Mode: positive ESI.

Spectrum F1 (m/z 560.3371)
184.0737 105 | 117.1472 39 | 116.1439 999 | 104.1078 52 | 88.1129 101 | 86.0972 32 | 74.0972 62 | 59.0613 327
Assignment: Fragments with one fitting formula: 116.1439 C7H18N+, 104.1078 C5H14NO+, 88.1129 C5H14N+, 74.0972 C4H12N+, 59.0613 C2H7N2+. No confident formula. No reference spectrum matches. RT = 141 s

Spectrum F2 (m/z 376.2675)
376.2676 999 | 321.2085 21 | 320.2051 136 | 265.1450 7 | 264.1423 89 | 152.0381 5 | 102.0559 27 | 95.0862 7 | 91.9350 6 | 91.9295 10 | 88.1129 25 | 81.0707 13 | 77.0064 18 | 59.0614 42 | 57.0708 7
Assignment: Composition C17H39NNaO6+; not identified further. Another ion of the same compound would help confirm this. RT = 146 s

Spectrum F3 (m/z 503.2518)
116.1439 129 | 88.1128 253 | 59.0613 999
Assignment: Fragments with one fitting formula: 116.1439 C7H18N+, 88.1128 C5H14N+, 59.0613 C2H7N2+. No confident formula. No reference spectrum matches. RT = 139 s

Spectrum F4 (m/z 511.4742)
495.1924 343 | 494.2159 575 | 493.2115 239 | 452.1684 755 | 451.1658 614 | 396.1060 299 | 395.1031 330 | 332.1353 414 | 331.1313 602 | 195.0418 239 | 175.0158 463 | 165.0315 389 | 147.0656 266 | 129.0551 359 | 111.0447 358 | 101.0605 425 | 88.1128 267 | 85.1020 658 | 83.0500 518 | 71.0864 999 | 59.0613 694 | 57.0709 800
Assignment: Ion formula probably C32H63O4+. Much of the strong signal is not assigned to this ion. RT = 145 s

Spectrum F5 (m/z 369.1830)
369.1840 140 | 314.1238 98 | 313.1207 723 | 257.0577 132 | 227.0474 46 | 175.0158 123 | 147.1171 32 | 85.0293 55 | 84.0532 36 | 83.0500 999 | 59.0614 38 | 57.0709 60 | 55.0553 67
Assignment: Ion formula probably C19H30O5P+. RT = 143 s.
Peak formulas, by exact mass: 55.0553: C4H7+ | 57.0709: C4H9+ | 83.0500: C5H7O+ | 85.0293: C4H5O2+ | 175.0158: C6H8O4P+ | 227.0474: C10H12O4P+ | 257.0577: C11H14O5P+ | 313.1207: C15H22O5P+ (loss of C4H8) | 369.1840: C19H30O5P+ precursor
Chance of each structure for C19H29O5P [M+H]+: CC(C)(C)c1ccc(OP2(=O)OCC3(COC3)CO2)c(C(C)(C)C)c1 (in silico) (0.14) | other (0.86)

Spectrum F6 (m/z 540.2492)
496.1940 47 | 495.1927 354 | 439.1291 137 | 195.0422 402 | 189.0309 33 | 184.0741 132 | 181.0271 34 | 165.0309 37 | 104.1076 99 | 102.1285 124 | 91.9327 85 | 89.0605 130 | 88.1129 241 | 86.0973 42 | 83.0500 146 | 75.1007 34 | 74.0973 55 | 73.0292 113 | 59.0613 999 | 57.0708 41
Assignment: Neutral losses: C2H7N to 495.1927. Fragments with one fitting formula: 104.1076 C5H14NO+, 102.1285 C6H16N+, 89.0605 C4H9O2+, 88.1129 C5H14N+, 74.0973 C4H12N+, 73.0292 C3H5O2+, 59.0613 C2H7N2+. No confident formula. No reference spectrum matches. RT = 139 s

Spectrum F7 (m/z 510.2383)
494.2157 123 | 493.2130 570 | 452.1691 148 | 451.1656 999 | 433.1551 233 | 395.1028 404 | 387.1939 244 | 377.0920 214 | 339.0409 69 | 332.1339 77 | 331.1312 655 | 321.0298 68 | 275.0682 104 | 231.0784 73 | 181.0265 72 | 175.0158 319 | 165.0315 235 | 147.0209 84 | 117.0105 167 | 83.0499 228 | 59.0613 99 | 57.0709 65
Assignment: Ion C22H42NO8P2+, likely [M+NH4]+ of C22H38O8P2; structure open. RT = 142 s.
Peak formulas, by exact mass: 57.0709: C4H9+ | 83.0499: C5H7O+ | 147.0209: C5H8O3P+ | 165.0315: C5H10O4P+ | 175.0158: C6H8O4P+ | 181.0265: C5H10O5P+ | 231.0784: C10H16O4P+ | 339.0409: C11H17O8P2+ | 395.1028: C15H25O8P2+ | 433.1551: C19H31O7P2+ (loss of C3H11NO) | 451.1656: C19H33O8P2+ (loss of C3H9N) | 493.2130: C22H39O8P2+ (loss of NH3)

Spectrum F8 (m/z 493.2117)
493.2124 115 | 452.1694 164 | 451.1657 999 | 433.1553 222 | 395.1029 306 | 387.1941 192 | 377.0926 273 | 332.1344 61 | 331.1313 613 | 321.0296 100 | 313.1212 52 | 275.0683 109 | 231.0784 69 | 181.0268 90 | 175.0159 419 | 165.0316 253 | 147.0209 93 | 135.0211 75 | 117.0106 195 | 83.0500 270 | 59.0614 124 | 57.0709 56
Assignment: Ion formula probably C22H39O8P2+. Another ion of the same compound would help confirm this. RT = 142 s.
Peak formulas, by exact mass: 57.0709: C4H9+ | 83.0500: C5H7O+ | 135.0211: C4H8O3P+ | 147.0209: C5H8O3P+ | 165.0316: C5H10O4P+ | 175.0159: C6H8O4P+ | 181.0268: C5H10O5P+ | 231.0784: C10H16O4P+ | 313.1212: C15H22O5P+ | 321.0296: C11H15O7P2+ | 377.0926: C15H23O7P2+ | 395.1029: C15H25O8P2+ (loss of C7H14) | 433.1553: C19H31O7P2+ (loss of C3H8O) | 451.1657: C19H33O8P2+ (loss of C3H6) | 493.2124: C22H39O8P2+ precursor

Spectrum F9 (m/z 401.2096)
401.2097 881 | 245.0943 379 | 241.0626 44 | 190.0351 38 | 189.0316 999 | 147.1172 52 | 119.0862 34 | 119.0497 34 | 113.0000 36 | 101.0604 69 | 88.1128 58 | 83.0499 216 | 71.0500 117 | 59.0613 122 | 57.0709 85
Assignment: Ion formula probably C20H34O6P+. RT = 146 s.
Peak formulas, by exact mass: 57.0709: C4H9+ | 71.0500: C4H7O+ | 83.0499: C5H7O+ | 101.0604: C5H9O2+ | 147.1172: C11H15+ | 189.0316: C7H10O4P+ | 241.0626: C11H14O4P+ | 245.0943: C11H18O4P+ | 401.2097: C20H34O6P+ precursor

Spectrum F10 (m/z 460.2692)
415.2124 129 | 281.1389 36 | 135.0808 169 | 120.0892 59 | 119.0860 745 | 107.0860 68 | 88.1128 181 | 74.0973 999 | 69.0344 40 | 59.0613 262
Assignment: Neutral losses: C2H7N to 415.2124. Fragments with one fitting formula: 119.0860 C9H11+, 107.0860 C8H11+, 88.1128 C5H14N+, 74.0973 C4H12N+, 59.0613 C2H7N2+. No confident formula. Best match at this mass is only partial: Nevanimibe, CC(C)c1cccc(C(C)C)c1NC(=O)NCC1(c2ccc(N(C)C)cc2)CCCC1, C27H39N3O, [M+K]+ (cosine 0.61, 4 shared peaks). RT = 138 s

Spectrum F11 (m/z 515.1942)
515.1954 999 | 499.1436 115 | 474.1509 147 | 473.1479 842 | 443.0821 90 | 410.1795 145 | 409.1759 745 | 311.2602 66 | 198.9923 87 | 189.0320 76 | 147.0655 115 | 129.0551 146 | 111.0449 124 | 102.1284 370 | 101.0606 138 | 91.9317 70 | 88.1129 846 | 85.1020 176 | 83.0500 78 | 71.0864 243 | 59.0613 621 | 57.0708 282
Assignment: Ion formula probably C22H38NaO8P2+. Another ion of the same compound would help confirm this. RT = 143 s

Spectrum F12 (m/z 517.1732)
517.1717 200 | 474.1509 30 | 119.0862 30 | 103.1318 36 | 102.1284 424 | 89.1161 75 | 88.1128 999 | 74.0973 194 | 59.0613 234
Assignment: Fragments with one fitting formula: 102.1284 C6H16N+, 88.1128 C5H14N+, 74.0973 C4H12N+, 59.0613 C2H7N2+. No confident formula. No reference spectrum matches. RT = 141 s

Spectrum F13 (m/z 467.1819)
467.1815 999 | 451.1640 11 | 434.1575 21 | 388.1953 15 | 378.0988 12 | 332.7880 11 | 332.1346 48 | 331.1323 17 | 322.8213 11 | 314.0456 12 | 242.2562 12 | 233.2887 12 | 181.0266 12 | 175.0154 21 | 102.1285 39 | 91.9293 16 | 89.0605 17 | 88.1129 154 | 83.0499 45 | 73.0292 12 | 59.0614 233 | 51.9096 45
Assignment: Fragments with one fitting formula: 102.1285 C6H16N+, 89.0605 C4H9O2+, 88.1129 C5H14N+, 59.0614 C2H7N2+. Candidate ion formulas, none certain: C25H27N2O7+ (76% of fragment height). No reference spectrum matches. RT = 141 s

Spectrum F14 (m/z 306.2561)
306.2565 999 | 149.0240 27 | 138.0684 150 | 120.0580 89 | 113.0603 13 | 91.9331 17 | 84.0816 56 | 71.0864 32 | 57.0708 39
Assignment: Likely (3-chloro-2-hydroxypropyl)-dodecyl-dimethylazanium, CCCCCCCCCCCC[N+](C)(C)CC(O)CCl or a close isomer (C17H37ClNO, [M]+). RT = 144 s.
Peak formulas, by exact mass: 57.0708: C4H9+ | 71.0864: C5H11+ | 84.0816: C5H10N+ | 120.0580: C5H11ClN+ | 138.0684: C5H13ClNO+ | 306.2565: C17H37ClNO+ precursor
Chance of each structure for C17H37ClNO [M]+: (3-chloro-2-hydroxypropyl)-dodecyl-dimethylazanium, CCCCCCCCCCCC[N+](C)(C)CC(O)CCl (0.74) | other (0.26)

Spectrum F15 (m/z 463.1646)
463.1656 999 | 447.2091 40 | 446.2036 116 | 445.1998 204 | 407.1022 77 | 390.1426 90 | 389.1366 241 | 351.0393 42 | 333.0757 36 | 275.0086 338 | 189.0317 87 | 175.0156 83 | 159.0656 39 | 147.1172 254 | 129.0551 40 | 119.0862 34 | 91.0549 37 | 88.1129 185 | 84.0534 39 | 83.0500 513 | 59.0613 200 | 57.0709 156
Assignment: Ion formula probably C20H33O8P2+. A better scan would help confirm this. RT = 140 s.
Peak formulas, by exact mass: 57.0709: C4H9+ | 83.0500: C5H7O+ | 91.0549: C7H7+ | 119.0862: C9H11+ | 129.0551: C6H9O3+ | 147.1172: C11H15+ | 159.0656: C7H11O4+ | 175.0156: C6H8O4P+ | 189.0317: C7H10O4P+ | 275.0086: C6H13O8P2+ | 351.0393: C12H17O8P2+ | 407.1022: C16H25O8P2+ (loss of C4H8) | 463.1656: C20H33O8P2+ precursor
Chance of each structure for C20H32O8P2 [M+H]+: COP1(=O)OCC2(CO1)COP(=O)(Oc1ccc(C(C)(C)C)cc1C(C)(C)C)OC2 (in silico) (0.10) | other (0.90)

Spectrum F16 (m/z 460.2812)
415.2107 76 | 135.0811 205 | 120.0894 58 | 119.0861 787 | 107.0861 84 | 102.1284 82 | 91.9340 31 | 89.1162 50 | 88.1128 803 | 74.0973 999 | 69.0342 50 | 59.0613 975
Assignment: Fragments with one fitting formula: 119.0861 C9H11+, 107.0861 C8H11+, 102.1284 C6H16N+, 88.1128 C5H14N+, 74.0973 C4H12N+, 59.0613 C2H7N2+. Candidate ion formulas, none certain: C25H38N3O5+ (90% of fragment height). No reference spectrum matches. RT = 141 s

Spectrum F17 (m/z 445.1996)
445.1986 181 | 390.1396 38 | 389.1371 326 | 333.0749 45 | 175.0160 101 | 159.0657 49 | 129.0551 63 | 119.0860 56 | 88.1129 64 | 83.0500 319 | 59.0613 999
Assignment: Neutral losses: C4H8 to 389.1371. Fragments with one fitting formula: 119.0860 C9H11+, 88.1129 C5H14N+, 59.0613 C2H7N2+. No confident formula. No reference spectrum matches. RT = 144 s

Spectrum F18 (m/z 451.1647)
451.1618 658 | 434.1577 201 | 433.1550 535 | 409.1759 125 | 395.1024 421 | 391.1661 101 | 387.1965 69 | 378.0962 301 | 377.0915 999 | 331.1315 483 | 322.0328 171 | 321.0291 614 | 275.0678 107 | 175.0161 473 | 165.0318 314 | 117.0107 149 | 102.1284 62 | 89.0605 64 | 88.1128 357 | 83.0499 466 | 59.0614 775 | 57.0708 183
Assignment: Neutral losses: H2O to 433.1550, C4H8 to 395.1024. Fragments with one fitting formula: 102.1284 C6H16N+, 89.0605 C4H9O2+, 88.1128 C5H14N+, 59.0614 C2H7N2+, 57.0708 C4H9+. Candidate ion formulas, none certain: C21H28N2O7P+ (84% of fragment height); C23H24ClN6O2+ (84% of fragment height). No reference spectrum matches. RT = 145 s

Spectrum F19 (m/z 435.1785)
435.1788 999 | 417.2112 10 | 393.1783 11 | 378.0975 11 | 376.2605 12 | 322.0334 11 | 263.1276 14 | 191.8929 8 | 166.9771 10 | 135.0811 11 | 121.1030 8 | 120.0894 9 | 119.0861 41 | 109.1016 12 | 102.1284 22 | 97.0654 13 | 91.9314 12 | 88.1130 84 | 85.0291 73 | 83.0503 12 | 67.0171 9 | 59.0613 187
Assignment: Ion formula probably C24H28NaO6+. Another ion of the same compound would help confirm this. RT = 145 s

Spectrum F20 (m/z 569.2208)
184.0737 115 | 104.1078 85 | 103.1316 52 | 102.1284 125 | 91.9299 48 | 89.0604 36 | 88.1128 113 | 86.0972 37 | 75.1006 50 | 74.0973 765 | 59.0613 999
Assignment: Fragments with one fitting formula: 104.1078 C5H14NO+, 102.1284 C6H16N+, 88.1128 C5H14N+, 74.0973 C4H12N+, 59.0613 C2H7N2+. Candidate ion formulas, none certain: C22H37N2O15+ (80% of fragment height). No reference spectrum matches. RT = 139 s

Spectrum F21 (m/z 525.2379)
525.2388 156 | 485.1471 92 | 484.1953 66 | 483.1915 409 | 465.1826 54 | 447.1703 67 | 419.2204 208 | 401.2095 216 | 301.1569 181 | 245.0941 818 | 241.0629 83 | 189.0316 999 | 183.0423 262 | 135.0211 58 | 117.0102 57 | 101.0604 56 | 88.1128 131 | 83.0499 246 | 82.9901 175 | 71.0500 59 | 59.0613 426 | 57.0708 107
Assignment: Neutral losses: C3H6 to 483.1915. Fragments with one fitting formula: 88.1128 C5H14N+, 71.0500 C4H7O+, 59.0613 C2H7N2+, 57.0708 C4H9+. No confident formula. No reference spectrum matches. RT = 143 s

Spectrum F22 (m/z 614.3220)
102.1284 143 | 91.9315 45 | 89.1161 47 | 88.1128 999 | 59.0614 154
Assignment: Fragments with one fitting formula: 102.1284 C6H16N+, 88.1128 C5H14N+, 59.0614 C2H7N2+. No confident formula. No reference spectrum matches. RT = 139 s

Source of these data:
Organism: Homo sapiens
MS platform: Q-Exactive
Preparation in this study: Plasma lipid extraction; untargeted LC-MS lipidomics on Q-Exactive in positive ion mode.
Method: positive mode LC-MS, Q-Exactive
Material: plasma
Clinical group: early-stage lung cancer
Project: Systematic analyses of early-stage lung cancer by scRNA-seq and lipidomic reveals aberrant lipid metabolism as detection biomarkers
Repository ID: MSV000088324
